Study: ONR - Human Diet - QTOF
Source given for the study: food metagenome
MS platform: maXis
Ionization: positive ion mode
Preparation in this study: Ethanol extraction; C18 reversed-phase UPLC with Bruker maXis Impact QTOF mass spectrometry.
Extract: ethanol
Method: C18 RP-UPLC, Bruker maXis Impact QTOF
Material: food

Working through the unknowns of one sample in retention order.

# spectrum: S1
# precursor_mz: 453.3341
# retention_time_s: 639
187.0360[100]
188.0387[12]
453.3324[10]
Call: Best ion formula, uncertain: C28H46NaO3+. Confidence 0.58.
Possible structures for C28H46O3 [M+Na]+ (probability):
  11% Cc1c(O)cc2c(c1C=O)OC(C)(CCCC(C)CCCC(C)CCCC(C)C)CC2
  10% Cc1cc(O)c(C=O)c2c1OC(C)(CCCC(C)CCCC(C)CCCC(C)C)CC2
  6% CC(=O)c1c(O)ccc2c1OC(C)(CCCC(C)CCCC(C)CCCC(C)C)CC2
  4% CC(=O)c1cc2c(cc1O)OC(C)(CCCC(C)CCCC(C)CCCC(C)C)CC2
  69% none of these
Assigned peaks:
  187.0360: C9H8NaO3+
  453.3324: C28H46NaO3+ (precursor)

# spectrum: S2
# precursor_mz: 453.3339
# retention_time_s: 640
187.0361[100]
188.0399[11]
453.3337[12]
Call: Best ion formula, uncertain: C28H46NaO3+. Confidence 0.58.
Possible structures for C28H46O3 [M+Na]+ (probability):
  11% Cc1c(O)cc2c(c1C=O)OC(C)(CCCC(C)CCCC(C)CCCC(C)C)CC2
  10% Cc1cc(O)c(C=O)c2c1OC(C)(CCCC(C)CCCC(C)CCCC(C)C)CC2
  6% CC(=O)c1c(O)ccc2c1OC(C)(CCCC(C)CCCC(C)CCCC(C)C)CC2
  4% CC(=O)c1cc2c(cc1O)OC(C)(CCCC(C)CCCC(C)CCCC(C)C)CC2
  69% none of these
Assigned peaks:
  187.0361: C9H8NaO3+
  453.3337: C28H46NaO3+ (precursor)

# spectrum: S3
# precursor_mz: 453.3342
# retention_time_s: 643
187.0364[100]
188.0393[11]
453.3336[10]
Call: Best ion formula, uncertain: C28H46NaO3+. Confidence 0.58.
Possible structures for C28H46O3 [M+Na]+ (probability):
  11% Cc1c(O)cc2c(c1C=O)OC(C)(CCCC(C)CCCC(C)CCCC(C)C)CC2
  10% Cc1cc(O)c(C=O)c2c1OC(C)(CCCC(C)CCCC(C)CCCC(C)C)CC2
  6% CC(=O)c1c(O)ccc2c1OC(C)(CCCC(C)CCCC(C)CCCC(C)C)CC2
  4% CC(=O)c1cc2c(cc1O)OC(C)(CCCC(C)CCCC(C)CCCC(C)C)CC2
  69% none of these
Assigned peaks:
  187.0364: C9H8NaO3+
  453.3336: C28H46NaO3+ (precursor)

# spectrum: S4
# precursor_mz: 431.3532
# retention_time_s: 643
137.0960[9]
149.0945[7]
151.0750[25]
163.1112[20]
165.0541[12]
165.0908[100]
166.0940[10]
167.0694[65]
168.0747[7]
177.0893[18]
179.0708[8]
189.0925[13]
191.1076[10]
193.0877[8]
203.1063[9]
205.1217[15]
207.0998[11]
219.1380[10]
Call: Best ion formula, uncertain: C28H47O3+. This scan alone may not settle the call. Confidence 0.70.
Possible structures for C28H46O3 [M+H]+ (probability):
  7% CC1=C(C)C2=C(CCC(C)(CCCC(C)CCCC(C)CCCC(C)C)O2)C(=O)C1=O
  4% CC(=CCC1=C(O)C(C)=C(C)C(=O)C1=O)CCCC(C)CCCC(C)CCCC(C)C
  3% Cc1c(O)cc2c(c1C)OC(C)(CCCC(C)CCCC(C)CCCC(C)C)CC2=O
  86% none of these
Assigned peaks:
  137.0960: C9H13O+
  151.0750: C9H11O2+
  163.1112: C11H15O+
  165.0541: C9H9O3+
  165.0908: C10H13O2+
  167.0694: C9H11O3+
  179.0708: C10H11O3+
  191.1076: C12H15O2+
  203.1063: C13H15O2+
  205.1217: C13H17O2+
  219.1380: C14H19O2+

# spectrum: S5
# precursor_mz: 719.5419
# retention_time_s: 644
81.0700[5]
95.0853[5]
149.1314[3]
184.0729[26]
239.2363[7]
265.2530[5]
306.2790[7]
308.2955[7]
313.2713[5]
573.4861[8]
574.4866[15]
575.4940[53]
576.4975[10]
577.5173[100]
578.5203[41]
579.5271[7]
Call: Composition C39H77NO8P+; not identified further. Class: Glycerophospholipids. What was isolated is the M+1 isotope of that ion. Confidence 0.97.

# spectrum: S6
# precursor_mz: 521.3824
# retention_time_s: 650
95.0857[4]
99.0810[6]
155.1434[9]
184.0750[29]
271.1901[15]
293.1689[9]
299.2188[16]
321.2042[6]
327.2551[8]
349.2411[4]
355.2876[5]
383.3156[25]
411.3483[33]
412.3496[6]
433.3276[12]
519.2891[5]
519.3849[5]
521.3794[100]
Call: By mass alone: 155.1434 C10H19O+, 99.0810 C6H11O+, 95.0857 C7H11+.

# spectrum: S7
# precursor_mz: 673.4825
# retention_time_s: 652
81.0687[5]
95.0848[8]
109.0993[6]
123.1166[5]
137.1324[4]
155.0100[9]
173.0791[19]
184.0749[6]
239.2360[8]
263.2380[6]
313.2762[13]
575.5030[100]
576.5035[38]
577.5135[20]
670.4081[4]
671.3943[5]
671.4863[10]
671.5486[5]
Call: Likely the lipid PA 34:2 (C37H69O8P, [M+H]+). This ion alone may not settle the call. Confidence 0.72.
Assigned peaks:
  95.0848: C7H11+
  123.1166: C9H15+
  137.1324: C10H17+
  155.0100: C3H8O5P+
  239.2360: C16H31O+
  575.5030: C37H67O4+

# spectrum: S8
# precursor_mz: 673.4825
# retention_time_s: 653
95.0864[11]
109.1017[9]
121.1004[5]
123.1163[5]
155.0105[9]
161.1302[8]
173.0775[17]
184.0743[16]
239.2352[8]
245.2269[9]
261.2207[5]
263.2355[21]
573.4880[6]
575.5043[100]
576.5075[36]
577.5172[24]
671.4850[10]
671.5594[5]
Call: Likely the lipid PA 34:2 (C37H69O8P, [M+H]+). This ion alone may not settle the call. Confidence 0.74.
Assigned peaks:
  95.0864: C7H11+
  109.1017: C8H13+
  121.1004: C9H13+
  123.1163: C9H15+
  155.0105: C3H8O5P+
  245.2269: C18H29+
  261.2207: C18H29O+
  573.4880: C37H65O4+
  575.5043: C37H67O4+
  577.5172: C37H69O4+
